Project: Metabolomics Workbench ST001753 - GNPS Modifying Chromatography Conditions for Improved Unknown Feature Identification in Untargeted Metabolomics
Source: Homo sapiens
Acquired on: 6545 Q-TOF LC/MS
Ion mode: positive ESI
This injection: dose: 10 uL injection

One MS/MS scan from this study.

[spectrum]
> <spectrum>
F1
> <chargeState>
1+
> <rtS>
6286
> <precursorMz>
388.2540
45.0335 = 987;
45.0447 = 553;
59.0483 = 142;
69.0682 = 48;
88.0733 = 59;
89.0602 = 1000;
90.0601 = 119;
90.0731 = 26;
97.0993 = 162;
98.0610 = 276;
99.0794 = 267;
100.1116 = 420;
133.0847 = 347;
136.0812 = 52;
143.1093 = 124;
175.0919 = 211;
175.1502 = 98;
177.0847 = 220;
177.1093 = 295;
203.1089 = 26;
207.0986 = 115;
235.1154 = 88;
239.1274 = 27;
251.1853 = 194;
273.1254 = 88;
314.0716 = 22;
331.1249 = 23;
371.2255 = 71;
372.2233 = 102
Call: Best ion formula, uncertain: C16H38NO9+. Estimated probability 0.75.
Peak formulas, by exact mass: 45.0335: C2H5O+; 59.0483: C3H7O+; 89.0602: C4H9O2+; 99.0794: C6H11O+; 133.0847: C6H13O3+; 251.1853: C12H27O5+; 371.2255: C16H35O9+; 372.2233: C15H34NO9+
